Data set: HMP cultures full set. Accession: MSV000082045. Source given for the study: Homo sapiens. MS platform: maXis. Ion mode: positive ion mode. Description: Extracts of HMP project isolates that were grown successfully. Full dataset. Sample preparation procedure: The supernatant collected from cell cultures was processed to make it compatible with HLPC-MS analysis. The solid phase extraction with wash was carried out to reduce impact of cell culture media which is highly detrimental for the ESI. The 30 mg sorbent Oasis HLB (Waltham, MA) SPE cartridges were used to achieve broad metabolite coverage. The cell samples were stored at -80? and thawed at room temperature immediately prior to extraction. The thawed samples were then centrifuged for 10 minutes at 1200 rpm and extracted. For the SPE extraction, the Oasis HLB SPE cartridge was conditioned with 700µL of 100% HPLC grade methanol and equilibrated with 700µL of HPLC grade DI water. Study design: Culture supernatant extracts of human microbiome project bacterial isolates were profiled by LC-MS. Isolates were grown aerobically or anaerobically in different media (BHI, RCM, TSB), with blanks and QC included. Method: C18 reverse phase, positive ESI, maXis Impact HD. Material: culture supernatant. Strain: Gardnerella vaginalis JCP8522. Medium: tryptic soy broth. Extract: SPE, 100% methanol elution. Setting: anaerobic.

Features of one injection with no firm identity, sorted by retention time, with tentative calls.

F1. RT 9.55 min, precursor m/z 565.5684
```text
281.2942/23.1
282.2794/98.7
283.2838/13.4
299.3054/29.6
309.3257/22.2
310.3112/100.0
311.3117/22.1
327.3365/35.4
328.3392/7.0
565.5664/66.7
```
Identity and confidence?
[M+H]+ of C36H72N2O2; probably N-[2-(hexadecanoylamino)ethyl]octadecanamide, CCCCCCCCCCCCCCCCCC(=O)NCCNC(=O)CCCCCCCCCCCCCCC or a near isomer. Likely class: Fatty Acyls. Estimated probability 0.73.
Structure candidates for C36H72N2O2 [M+H]+, most likely first: 73% N-[2-(hexadecanoylamino)ethyl]octadecanamide, CCCCCCCCCCCCCCCCCC(=O)NCCNC(=O)CCCCCCCCCCCCCCC | 27% something else
Peak assignments: 281.2942: C18H37N2+ | 282.2794: C18H36NO+ | 299.3054: C18H39N2O+ | 309.3257: C20H41N2+ | 310.3112: C20H40NO+ | 327.3365: C20H43N2O+ | 565.5664: precursor

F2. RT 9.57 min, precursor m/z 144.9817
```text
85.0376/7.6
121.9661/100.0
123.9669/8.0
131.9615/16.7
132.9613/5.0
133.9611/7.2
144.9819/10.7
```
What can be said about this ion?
Reads as inorganic or metal-containing ion. Estimated probability 0.80.

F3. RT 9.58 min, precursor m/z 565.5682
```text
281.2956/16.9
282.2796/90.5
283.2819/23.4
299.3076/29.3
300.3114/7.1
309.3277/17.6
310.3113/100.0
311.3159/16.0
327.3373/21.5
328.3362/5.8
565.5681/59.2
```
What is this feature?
[M+H]+ of C36H72N2O2; probably N-[2-(hexadecanoylamino)ethyl]octadecanamide, CCCCCCCCCCCCCCCCCC(=O)NCCNC(=O)CCCCCCCCCCCCCCC or a near isomer. Likely class: Fatty Acyls. Estimated probability 0.73.
Structure candidates for C36H72N2O2 [M+H]+, most likely first: 73% N-[2-(hexadecanoylamino)ethyl]octadecanamide, CCCCCCCCCCCCCCCCCC(=O)NCCNC(=O)CCCCCCCCCCCCCCC | 27% something else
Peak assignments: 281.2956: C18H37N2+ | 282.2796: C18H36NO+ | 310.3113: C20H40NO+ | 327.3373: C20H43N2O+ | 565.5681: precursor

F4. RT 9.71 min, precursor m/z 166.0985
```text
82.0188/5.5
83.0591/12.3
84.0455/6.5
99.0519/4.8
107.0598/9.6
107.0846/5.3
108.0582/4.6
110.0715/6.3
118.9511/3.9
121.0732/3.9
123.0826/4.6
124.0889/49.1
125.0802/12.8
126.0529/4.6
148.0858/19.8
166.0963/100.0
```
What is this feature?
Tentative composition C8H12N3O+. This scan alone may not settle the call.

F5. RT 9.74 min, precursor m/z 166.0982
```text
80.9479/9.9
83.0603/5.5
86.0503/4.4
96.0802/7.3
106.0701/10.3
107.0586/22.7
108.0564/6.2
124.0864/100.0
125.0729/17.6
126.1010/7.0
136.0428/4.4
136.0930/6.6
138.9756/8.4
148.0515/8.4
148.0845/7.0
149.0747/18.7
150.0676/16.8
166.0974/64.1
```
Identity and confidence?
Tentative composition C8H12N3O+. Estimated probability 0.64.
Structure candidates for C8H11N3O [M+H]+, most likely first: 7% CC(=O)Nc1nc(N)ccc1C (in silico) | 3% CC(=O)Nc1c(N)cccc1N (in silico) | 90% something else
Peak assignments: 83.0603: C4H7N2+ (loss of C4H5NO) | 96.0802: C6H10N+ (loss of C2H2N2O) | 107.0586: C6H7N2+ (loss of C2H5NO) | 124.0864: C6H10N3+ (loss of C2H2O) | 166.0974: precursor

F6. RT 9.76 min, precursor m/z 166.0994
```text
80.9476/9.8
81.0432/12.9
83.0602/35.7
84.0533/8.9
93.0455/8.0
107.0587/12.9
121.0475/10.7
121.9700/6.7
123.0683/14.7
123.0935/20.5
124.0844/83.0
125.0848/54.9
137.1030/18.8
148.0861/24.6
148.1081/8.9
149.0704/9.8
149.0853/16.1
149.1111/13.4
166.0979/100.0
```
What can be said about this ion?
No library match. No formula scored well. Losses from the precursor: HNCO to 123.0935.

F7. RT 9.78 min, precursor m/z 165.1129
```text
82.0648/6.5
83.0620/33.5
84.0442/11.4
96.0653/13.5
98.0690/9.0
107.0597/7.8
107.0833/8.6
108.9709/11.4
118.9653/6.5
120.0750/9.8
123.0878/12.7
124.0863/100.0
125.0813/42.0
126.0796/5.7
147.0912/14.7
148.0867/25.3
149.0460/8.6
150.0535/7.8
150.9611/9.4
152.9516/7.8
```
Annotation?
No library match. No formula scored well. Losses from the precursor: NH3 to 148.0867. Small ions: 107.0597 C6H7N2+, 82.0648 C5H8N+.

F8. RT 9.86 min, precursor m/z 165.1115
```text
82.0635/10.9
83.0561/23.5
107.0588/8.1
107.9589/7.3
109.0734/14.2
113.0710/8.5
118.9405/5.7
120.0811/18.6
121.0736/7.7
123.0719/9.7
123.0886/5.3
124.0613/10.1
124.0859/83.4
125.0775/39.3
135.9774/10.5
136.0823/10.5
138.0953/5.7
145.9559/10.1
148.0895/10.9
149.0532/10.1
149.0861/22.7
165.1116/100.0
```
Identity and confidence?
Tentative composition C6H14N4Na+. Another ion of the same compound would help confirm this.

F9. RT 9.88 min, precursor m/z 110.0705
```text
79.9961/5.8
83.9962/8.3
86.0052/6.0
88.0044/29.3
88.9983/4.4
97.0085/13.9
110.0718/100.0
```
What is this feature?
Tentative composition C5H8N3+.

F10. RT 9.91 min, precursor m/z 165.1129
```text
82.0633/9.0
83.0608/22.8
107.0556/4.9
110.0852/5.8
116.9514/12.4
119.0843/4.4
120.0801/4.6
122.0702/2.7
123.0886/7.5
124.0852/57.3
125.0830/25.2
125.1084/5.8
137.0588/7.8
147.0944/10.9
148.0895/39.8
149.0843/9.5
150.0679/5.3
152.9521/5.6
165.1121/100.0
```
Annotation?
The ion is C8H13N4+. This scan alone may not settle the call.

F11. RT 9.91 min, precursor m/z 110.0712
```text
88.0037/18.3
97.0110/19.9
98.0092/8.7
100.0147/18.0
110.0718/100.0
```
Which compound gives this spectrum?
C5H8N3+; most likely C5H7N3 as [M+H]+. No structure assigned.

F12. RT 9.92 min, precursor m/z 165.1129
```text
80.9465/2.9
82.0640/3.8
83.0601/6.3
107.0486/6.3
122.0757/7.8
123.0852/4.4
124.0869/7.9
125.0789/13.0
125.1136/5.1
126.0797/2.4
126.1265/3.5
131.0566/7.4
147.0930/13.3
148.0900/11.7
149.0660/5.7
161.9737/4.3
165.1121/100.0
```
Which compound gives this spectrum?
Tentative composition C8H13N4+.

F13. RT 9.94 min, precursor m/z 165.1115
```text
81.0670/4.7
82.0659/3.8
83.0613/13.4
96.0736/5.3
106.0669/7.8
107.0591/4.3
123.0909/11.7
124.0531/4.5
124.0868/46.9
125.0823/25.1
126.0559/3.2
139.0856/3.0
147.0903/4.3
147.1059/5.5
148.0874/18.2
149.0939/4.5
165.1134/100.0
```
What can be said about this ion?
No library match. No formula scored well. Small ions: 123.0909 C7H11N2+, 82.0659 C5H8N+.

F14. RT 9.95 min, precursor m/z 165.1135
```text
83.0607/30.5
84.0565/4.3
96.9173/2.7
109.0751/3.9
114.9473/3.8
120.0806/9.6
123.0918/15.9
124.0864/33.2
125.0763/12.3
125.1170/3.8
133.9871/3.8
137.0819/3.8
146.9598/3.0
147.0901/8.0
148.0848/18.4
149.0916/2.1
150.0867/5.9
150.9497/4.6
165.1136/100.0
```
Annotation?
The ion is C8H13N4+. This scan alone may not settle the call. Estimated probability 0.98.
Peak assignments: 83.0607: C4H7N2+ (loss of C4H6N2) | 109.0751: C6H9N2+ (loss of C2H4N2) | 123.0918: C7H11N2+ (loss of CH2N2) | 124.0864: C6H10N3+ (loss of C2H3N) | 137.0819: C6H9N4+ (loss of C2H4) | 165.1136: precursor

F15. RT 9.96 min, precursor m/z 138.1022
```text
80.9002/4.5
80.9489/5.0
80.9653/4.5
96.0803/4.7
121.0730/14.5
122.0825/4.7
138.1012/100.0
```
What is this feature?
C7H12N3+; most likely C7H11N3 as [M+H]+. No structure assigned.

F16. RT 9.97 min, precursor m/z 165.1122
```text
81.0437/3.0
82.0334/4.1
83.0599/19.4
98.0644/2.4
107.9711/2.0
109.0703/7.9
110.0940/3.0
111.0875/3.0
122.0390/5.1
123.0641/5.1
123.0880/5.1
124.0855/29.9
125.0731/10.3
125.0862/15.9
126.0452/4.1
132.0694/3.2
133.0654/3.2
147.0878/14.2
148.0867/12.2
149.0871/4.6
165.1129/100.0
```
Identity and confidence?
The ion is C8H13N4+. This scan alone may not settle the call.

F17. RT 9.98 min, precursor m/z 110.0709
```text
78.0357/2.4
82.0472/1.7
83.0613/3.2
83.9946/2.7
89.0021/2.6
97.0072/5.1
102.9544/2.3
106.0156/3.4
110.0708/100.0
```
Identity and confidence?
Tentative composition C5H8N3+.

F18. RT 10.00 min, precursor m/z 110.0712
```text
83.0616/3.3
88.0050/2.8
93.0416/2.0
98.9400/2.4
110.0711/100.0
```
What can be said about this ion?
The ion is C5H8N3+. This scan alone may not settle the call.

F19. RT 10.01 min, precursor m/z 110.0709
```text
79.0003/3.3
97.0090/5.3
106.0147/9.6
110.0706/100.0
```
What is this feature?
The ion is C5H8N3+. This scan alone may not settle the call.
